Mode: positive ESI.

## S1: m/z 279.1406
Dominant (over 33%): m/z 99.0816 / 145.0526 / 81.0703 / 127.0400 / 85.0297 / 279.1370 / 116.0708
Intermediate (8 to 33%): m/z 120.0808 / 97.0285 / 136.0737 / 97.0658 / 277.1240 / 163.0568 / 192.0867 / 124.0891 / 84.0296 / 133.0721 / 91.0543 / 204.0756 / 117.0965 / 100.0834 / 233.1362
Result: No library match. No formula scored well. By mass alone: 99.0816 C6H11O+, 97.0658 C6H9O+, 91.0543 C7H7+, 85.0297 C4H5O2+, 81.0703 C6H9+. Eluted at 3.2 min.

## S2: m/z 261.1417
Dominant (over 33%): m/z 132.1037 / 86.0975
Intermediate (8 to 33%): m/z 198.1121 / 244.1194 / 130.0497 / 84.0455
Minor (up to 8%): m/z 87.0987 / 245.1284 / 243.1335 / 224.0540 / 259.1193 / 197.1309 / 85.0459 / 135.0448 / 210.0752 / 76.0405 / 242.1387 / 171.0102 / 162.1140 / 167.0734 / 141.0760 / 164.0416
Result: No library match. No formula scored well. By mass alone: 86.0975 C5H12N+. Possible markers: 86.0975 (leucine or isoleucine immonium). Eluted at 3.3 min.

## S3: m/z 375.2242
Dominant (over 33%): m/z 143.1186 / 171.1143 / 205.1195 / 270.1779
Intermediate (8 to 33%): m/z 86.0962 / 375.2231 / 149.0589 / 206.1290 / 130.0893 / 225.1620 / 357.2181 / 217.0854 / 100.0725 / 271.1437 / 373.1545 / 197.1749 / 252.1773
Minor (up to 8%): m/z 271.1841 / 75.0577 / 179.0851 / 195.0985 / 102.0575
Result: Best ion formula, uncertain: C16H31N4O6+. Eluted at 3.3 min.
Fragment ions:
  86.0962 C5H12N+
  143.1186 C7H15N2O+
  149.0589 C7H7N3O+•
  171.1143 C8H15N2O2+
  195.0985 C6H15N2O5+ loss of C10H16N2O
  205.1195 C8H17N2O4+ loss of C8H14N2O2
  225.1620 C12H21N2O2+ loss of C4H10N2O4
  271.1437 C13H21NO5+•
  375.2231 precursor

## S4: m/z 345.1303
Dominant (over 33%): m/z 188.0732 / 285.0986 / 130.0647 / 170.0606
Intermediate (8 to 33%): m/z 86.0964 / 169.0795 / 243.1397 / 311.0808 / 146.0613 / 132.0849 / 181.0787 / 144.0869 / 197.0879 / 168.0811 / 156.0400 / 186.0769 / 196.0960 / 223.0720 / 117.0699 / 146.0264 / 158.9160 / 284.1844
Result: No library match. No formula scored well. By mass alone: 117.0699 C9H9+, 86.0964 C5H12N+. Possible markers: 86.0964 (leucine or isoleucine immonium). Eluted at 3.4 min.

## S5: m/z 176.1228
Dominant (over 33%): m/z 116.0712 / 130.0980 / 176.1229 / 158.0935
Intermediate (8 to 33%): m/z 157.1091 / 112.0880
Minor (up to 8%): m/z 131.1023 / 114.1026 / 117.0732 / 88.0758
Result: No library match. No formula scored well. Eluted at 3.5 min.

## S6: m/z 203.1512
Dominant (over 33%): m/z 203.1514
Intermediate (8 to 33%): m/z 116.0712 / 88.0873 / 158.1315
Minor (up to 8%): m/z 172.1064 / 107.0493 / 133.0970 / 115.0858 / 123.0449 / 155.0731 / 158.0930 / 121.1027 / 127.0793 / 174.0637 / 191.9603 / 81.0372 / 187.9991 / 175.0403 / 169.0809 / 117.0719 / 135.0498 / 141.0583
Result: Best ion formula, uncertain: C8H19N4O2+. Eluted at 3.6 min.

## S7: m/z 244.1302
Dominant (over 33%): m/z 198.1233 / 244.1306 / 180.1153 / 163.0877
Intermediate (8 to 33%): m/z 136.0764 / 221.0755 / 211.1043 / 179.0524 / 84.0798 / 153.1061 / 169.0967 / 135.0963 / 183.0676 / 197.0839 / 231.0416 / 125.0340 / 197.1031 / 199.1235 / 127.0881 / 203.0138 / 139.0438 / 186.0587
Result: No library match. No formula scored well. Losses from the precursor: CH2O2 + H2O to 180.1153. By mass alone: 127.0881 C6H11N2O+. Eluted at 3.6 min.

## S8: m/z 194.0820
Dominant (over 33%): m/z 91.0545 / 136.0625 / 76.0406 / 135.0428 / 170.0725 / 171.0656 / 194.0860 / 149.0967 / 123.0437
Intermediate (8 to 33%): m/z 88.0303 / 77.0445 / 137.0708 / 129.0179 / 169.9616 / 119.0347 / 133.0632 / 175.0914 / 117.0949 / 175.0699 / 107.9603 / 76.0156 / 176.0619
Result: Composition C10H12NO3+; not identified further. A better scan would help confirm this. Eluted at 3.6 min.

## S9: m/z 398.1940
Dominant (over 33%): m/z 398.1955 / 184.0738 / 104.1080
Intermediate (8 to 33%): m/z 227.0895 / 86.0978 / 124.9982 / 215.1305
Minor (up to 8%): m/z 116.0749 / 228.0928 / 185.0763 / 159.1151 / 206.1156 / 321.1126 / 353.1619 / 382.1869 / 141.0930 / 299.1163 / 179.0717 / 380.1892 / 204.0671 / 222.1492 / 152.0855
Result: Best ion formula, uncertain: C16H33NO8P+. Class: Glycerophospholipids. Eluted at 3.6 min.
Chance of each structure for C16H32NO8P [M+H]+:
  CCCC(=O)OCC(COP(=O)([O-])OCC[N+](C)(C)C)OC(=O)CCC: 0.30
  CCCCCC(=O)OCC(COP(=O)([O-])OCC[N+](C)(C)C)OC(C)=O: 0.06
  CCCCCC(=O)OC(COC(C)=O)COP(=O)([O-])OCC[N+](C)(C)C: 0.04
  not listed: 0.60
Fragment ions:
  86.0978 C5H12N+
  104.1080 C5H14NO+
  179.0717 C10H11O3+
  184.0738 C5H15NO4P+
  204.0671 C11H10NO3+ loss of C5H23O5P
  321.1126 C13H22O7P+ loss of C3H11NO
  398.1955 precursor

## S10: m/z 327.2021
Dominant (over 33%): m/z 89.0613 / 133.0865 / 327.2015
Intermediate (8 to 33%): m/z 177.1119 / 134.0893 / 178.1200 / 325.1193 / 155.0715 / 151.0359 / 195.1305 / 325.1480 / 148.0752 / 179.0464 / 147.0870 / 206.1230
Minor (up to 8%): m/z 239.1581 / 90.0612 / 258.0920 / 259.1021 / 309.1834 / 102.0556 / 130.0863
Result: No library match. No formula scored well. By mass alone: 102.0556 C4H8NO2+. Eluted at 3.6 min.

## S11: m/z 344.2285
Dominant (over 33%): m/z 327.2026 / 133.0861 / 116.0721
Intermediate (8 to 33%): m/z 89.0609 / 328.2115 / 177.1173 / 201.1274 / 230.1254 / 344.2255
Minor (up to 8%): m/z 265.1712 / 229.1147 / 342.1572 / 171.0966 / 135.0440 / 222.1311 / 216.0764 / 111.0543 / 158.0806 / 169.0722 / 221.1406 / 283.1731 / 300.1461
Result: Best ion formula, uncertain: C14H34NO8+. Eluted at 3.6 min.
Fragment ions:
  89.0609 C4H9O2+
  133.0861 C6H13O3+
  169.0722 C5H13O6+ loss of C9H21NO2
  327.2026 C14H31O8+ loss of NH3

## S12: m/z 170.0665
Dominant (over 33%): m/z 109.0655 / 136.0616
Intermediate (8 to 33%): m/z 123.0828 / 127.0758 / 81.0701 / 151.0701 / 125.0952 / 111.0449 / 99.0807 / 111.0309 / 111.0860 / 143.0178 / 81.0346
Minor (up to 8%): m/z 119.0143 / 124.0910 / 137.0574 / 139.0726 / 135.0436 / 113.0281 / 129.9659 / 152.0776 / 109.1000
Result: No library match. No formula scored well. By mass alone: 81.0346 C5H5O+. Eluted at 3.6 min.

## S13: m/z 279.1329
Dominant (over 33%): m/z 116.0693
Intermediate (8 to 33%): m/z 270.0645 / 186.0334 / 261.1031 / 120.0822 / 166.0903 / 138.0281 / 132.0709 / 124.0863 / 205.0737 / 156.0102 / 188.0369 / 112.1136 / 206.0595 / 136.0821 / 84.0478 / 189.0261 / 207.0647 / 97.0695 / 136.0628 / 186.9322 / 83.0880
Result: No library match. No formula scored well. By mass alone: 120.0822 C8H10N+, 112.1136 C7H14N+. Possible markers: 120.0822 (phenylalanine immonium). Eluted at 3.7 min.

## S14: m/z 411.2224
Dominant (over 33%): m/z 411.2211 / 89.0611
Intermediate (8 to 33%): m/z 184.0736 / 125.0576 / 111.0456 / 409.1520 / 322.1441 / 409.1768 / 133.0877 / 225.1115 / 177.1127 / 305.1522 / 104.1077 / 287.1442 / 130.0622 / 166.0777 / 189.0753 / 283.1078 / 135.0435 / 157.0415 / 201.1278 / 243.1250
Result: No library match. No formula scored well. By mass alone: 111.0456 C6H7O2+, 104.1077 C5H14NO+, 89.0611 C4H9O2+. Possible markers: 104.1077 (choline), 89.0611 (polyethylene glycol unit). Eluted at 3.7 min.

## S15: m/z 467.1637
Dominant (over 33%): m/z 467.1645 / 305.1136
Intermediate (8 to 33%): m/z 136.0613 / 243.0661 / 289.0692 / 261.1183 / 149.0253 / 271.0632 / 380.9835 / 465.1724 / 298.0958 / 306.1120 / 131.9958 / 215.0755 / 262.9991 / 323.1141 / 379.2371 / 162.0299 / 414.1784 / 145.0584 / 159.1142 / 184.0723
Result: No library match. No formula scored well. Losses from the precursor: C6H10O5 to 305.1136. By mass alone: 159.1142 C7H15N2O2+. Eluted at 3.7 min.

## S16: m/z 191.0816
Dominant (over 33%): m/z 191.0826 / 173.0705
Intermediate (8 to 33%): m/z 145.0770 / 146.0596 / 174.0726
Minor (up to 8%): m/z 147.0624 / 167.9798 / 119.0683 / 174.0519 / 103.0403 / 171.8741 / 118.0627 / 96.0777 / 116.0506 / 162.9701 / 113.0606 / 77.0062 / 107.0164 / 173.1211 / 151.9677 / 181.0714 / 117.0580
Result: Best ion formula, uncertain: C10H11N2O2+. This spectrum alone may not be enough to confirm it. Eluted at 3.7 min.

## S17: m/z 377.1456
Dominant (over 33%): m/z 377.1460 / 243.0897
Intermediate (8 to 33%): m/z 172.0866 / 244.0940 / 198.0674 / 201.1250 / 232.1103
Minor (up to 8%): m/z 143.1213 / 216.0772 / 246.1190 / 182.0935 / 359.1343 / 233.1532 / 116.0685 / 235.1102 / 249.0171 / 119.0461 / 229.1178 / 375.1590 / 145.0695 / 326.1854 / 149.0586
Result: [M+H]+ of C17H20N4O6; best candidate, uncertain: Riboflavin, Cc1cc2nc3c(=O)[nH]c(=O)nc-3n(CC(O)C(O)C(O)CO)c2cc1C. Class: Pteridines and derivatives. Eluted at 3.7 min.
Chance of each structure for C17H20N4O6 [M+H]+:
  Riboflavin, Cc1cc2nc3c(=O)[nH]c(=O)nc-3n(CC(O)C(O)C(O)CO)c2cc1C: 0.56
  Cc1ccc2c(nc3c(=O)[nH]c(=O)nc-3n2CC(O)C(O)C(O)CO)c1C: 0.08
  Cc1cc2nc3c(=O)n(O)c(=O)nc-3n(CC(O)C(O)CCO)c2cc1C (in silico): 0.03
  not listed: 0.33
Fragment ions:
  119.0461 C3H7N2O3+
  182.0935 C8H12N3O2+ loss of C9H9NO4
  198.0674 C11H8N3O+ loss of C6H13NO5
  201.1250 C9H17N2O3+ loss of C8H4N2O3
  216.0772 C11H10N3O2+ loss of C6H11NO4
  232.1103 C12H14N3O2+ loss of C5H7NO4
  235.1102 C12H15N2O3+ loss of C5H6N2O3
  243.0897 C12H11N4O2+ loss of C5H10O4
  377.1460 precursor

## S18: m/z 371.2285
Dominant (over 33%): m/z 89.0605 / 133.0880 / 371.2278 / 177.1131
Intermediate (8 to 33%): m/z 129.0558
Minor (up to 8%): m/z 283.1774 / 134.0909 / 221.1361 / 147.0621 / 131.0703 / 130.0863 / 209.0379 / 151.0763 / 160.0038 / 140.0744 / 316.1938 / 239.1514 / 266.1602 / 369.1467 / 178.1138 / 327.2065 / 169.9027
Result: Best ion formula, uncertain: C16H35O9+. Eluted at 3.8 min.
Fragment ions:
  89.0605 C4H9O2+
  129.0558 C6H9O3+
  131.0703 C6H11O3+
  151.0763 C9H11O2+
  177.1131 C8H17O4+ loss of C8H18O5
  239.1514 C10H23O6+ loss of C6H12O3
  283.1774 C12H27O7+ loss of C4H8O2
  371.2278 precursor

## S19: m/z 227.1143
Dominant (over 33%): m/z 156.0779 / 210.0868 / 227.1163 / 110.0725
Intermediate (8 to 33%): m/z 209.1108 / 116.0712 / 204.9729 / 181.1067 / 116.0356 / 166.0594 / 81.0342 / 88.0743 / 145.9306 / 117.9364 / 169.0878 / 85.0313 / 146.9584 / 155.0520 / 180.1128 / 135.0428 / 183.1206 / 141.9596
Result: Tentatively Carnosine, NCCC(=O)NC(Cc1cnc[nH]1)C(=O)O or a related isomer (C9H14N4O3, [M+H]+). Eluted at 3.8 min.

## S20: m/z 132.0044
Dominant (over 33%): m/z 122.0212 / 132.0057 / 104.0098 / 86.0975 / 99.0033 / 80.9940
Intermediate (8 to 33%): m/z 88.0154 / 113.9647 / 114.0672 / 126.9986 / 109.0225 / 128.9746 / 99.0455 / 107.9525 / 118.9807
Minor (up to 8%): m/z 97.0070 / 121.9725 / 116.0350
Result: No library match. No formula scored well. Losses from the precursor: CO to 104.0098, CO2 to 88.0154. Eluted at 4.0 min.

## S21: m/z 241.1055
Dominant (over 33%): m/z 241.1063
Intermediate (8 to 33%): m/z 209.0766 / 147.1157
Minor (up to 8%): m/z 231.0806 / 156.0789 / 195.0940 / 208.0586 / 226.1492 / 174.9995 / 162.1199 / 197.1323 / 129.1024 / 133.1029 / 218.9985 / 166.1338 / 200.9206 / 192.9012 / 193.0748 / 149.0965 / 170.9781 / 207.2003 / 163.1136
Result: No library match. No formula scored well. Eluted at 4.0 min.

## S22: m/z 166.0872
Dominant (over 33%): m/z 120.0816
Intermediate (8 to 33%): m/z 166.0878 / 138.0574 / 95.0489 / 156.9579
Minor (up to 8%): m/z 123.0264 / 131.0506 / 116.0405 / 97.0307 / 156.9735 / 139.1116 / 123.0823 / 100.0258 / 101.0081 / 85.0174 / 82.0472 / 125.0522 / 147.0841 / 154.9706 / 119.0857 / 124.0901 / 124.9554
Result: C9H12NO2+; most likely C9H11NO2 as [M+H]+. No structure assigned. A better scan would help confirm this. Eluted at 4.0 min.
Chance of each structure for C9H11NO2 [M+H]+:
  benzocaine, CCOC(=O)c1ccc(N)cc1: 0.28
  Ethyl 3-aminobenzoate, CCOC(=O)c1cccc(N)c1: 0.11
  ethyl 4-iminocyclohexa-1,5-diene-1-carboxylate, CCOC(=O)C1=CCC(=N)C=C1: 0.09
  not listed: 0.52
Fragment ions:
  95.0489 C6H7O+ loss of C3H5NO
  120.0816 C8H10N+ loss of CH2O2
  123.0823 C8H11O+ loss of HNCO
  131.0506 C9H7O+ loss of H2O + NH3
  166.0878 precursor

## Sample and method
Species: Mus musculus
MS platform: maXis 4G
Preparation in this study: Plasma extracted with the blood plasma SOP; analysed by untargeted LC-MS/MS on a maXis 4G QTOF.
Group: germ-free mouse
Title: Nobel twin study blood plasma
Accession: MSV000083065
